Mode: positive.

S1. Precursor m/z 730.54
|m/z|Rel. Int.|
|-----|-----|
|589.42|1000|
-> Tentative composition C40H77NO8P+. A better scan would help confirm this. Confidence 0.76. RT = 42.0 min Energy setting: 35.

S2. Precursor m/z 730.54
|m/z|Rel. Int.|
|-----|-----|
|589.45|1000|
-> Tentative composition C40H77NO8P+. A better scan would help confirm this. Confidence 0.76. RT = 42.1 min Energy setting: 35.

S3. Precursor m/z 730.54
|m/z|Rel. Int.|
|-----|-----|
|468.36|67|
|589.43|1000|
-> A weak lead: PC 32:2, C40H77NO8P, [M]+. Confidence 0.54. RT = 42.1 min Energy setting: 35.

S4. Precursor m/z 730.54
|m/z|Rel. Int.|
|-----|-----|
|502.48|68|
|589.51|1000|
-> Tentative composition C40H77NO8P+. A better scan would help confirm this. RT = 42.5 min Energy setting: 35.

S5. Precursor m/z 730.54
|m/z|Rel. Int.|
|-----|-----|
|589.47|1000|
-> Tentative composition C40H77NO8P+. A better scan would help confirm this. RT = 42.4 min Energy setting: 35.

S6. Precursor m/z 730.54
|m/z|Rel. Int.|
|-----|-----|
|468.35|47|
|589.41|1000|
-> Tentative composition C40H77NO8P+. A better scan would help confirm this. Confidence 0.70. RT = 42.2 min Energy setting: 35.

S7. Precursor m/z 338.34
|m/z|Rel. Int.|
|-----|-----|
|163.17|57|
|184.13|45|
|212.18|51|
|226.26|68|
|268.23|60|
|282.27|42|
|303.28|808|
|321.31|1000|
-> Ion formula C22H44NO+; adduct and structure open. A better scan would help confirm this. Confidence 0.98. RT = 41.8 min Energy setting: 35.

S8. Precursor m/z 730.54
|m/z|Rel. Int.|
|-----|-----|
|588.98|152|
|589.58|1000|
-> Tentative composition C40H77NO8P+. A better scan would help confirm this. Confidence 0.76. RT = 41.9 min Energy setting: 35.

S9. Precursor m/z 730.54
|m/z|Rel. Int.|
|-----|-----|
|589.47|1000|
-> Tentative composition C40H77NO8P+. A better scan would help confirm this. Confidence 0.76. RT = 41.8 min Energy setting: 35.

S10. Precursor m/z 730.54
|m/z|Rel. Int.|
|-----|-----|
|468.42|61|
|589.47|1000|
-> Tentative composition C40H77NO8P+. A better scan would help confirm this. RT = 42.4 min Energy setting: 35.

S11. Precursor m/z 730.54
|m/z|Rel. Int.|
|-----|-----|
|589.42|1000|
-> Tentative composition C40H77NO8P+. A better scan would help confirm this. Confidence 0.76. RT = 41.8 min Energy setting: 35.

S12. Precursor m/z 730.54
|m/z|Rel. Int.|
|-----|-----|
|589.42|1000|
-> Tentative composition C40H77NO8P+. A better scan would help confirm this. Confidence 0.76. RT = 42.0 min Energy setting: 35.

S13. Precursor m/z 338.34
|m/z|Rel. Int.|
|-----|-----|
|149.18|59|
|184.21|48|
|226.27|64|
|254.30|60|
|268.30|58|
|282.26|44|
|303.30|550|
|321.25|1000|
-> Ion formula C22H44NO+; adduct and structure open. A better scan would help confirm this. RT = 41.9 min Energy setting: 35.

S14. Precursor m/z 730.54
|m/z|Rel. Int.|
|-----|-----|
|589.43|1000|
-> Tentative composition C40H77NO8P+. A better scan would help confirm this. Confidence 0.70. RT = 42.2 min Energy setting: 35.

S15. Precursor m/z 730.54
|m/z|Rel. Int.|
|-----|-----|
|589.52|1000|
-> Tentative composition C40H77NO8P+. Confidence 0.78. RT = 42.0 min Energy setting: 35.

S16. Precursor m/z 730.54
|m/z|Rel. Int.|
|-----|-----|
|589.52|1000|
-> Tentative composition C40H77NO8P+. Confidence 0.75. RT = 42.3 min Energy setting: 35.

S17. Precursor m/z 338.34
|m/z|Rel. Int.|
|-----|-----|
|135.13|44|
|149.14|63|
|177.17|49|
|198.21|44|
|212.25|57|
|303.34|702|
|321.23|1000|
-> Ion formula C22H44NO+; adduct and structure open. A better scan would help confirm this. RT = 41.8 min Energy setting: 35.

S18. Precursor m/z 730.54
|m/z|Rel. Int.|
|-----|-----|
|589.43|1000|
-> Tentative composition C40H77NO8P+. A better scan would help confirm this. RT = 41.9 min Energy setting: 35.

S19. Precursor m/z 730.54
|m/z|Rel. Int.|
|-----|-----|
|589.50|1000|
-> Tentative composition C40H77NO8P+. A better scan would help confirm this. Confidence 0.70. RT = 42.2 min Energy setting: 35.

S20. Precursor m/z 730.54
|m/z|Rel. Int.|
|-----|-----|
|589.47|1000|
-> Tentative composition C40H77NO8P+. A better scan would help confirm this. Confidence 0.74. RT = 42.3 min Energy setting: 35.

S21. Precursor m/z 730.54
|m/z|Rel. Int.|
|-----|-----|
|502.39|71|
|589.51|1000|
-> Tentative composition C40H77NO8P+. A better scan would help confirm this. RT = 42.3 min Energy setting: 35.

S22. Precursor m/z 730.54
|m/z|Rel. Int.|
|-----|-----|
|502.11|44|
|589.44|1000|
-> Tentative composition C40H77NO8P+. A better scan would help confirm this. RT = 42.2 min Energy setting: 35.

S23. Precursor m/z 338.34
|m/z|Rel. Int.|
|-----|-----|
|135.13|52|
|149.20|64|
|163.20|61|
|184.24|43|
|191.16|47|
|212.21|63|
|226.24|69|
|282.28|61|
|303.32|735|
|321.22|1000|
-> Ion formula C22H44NO+; adduct and structure open. A better scan would help confirm this. RT = 41.7 min Energy setting: 35.

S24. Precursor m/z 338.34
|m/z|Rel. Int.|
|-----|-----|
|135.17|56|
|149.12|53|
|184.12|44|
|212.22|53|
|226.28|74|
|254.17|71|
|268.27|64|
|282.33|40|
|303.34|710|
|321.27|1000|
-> Ion formula C22H44NO+; adduct and structure open. A better scan would help confirm this. RT = 41.9 min Energy setting: 35.

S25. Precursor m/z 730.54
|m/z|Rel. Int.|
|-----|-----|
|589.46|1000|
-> Tentative composition C40H77NO8P+. A better scan would help confirm this. Confidence 0.76. RT = 41.8 min Energy setting: 35.

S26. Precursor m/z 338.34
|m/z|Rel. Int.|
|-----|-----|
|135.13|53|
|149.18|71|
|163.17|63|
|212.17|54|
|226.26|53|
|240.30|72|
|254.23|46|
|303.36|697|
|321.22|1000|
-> Ion formula C22H44NO+; adduct and structure open. A better scan would help confirm this. RT = 41.7 min Energy setting: 35.

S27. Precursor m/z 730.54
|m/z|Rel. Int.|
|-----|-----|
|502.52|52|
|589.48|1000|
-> Tentative composition C40H77NO8P+. A better scan would help confirm this. Confidence 0.70. RT = 42.4 min Energy setting: 35.

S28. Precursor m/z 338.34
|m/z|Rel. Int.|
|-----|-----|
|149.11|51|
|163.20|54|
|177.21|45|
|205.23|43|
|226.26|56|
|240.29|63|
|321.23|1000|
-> Ion formula C22H44NO+; adduct and structure open. A better scan would help confirm this. RT = 41.6 min Energy setting: 35.

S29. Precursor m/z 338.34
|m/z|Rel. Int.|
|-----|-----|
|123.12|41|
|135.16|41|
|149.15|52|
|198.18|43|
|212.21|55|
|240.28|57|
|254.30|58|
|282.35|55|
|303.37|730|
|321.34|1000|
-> Ion formula C22H44NO+; adduct and structure open. A better scan would help confirm this. Confidence 0.98. RT = 41.7 min Energy setting: 35.

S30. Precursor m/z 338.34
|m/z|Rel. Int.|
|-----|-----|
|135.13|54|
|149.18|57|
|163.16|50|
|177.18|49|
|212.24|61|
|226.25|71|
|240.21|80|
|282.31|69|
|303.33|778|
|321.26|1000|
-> Ion formula C22H44NO+; adduct and structure open. A better scan would help confirm this. RT = 41.6 min Energy setting: 35.

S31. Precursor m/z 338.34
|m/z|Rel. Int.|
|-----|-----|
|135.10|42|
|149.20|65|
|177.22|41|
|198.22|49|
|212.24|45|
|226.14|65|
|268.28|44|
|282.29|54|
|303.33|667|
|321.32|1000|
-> Ion formula C22H44NO+; adduct and structure open. A better scan would help confirm this. RT = 41.6 min Energy setting: 35.

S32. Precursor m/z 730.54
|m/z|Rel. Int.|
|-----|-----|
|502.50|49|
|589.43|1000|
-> Tentative composition C40H77NO8P+. A better scan would help confirm this. RT = 41.9 min Energy setting: 35.

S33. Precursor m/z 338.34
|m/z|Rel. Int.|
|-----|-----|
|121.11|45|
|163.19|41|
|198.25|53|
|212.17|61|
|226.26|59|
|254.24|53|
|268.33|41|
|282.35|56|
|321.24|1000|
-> Ion formula C22H44NO+; adduct and structure open. A better scan would help confirm this. RT = 41.7 min Energy setting: 35.

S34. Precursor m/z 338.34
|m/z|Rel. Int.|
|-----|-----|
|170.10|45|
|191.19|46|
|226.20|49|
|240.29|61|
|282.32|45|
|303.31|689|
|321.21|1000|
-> Ion formula C22H44NO+; adduct and structure open. A better scan would help confirm this. RT = 41.8 min Energy setting: 35.

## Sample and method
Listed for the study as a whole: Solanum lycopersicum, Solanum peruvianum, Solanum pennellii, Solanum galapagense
MS platform: LTQ-FT (Thermo Fisher Scientific)
Sample: cultivar: LA0372; tissue: fruit; organism: Solanum peruvianum
Dataset: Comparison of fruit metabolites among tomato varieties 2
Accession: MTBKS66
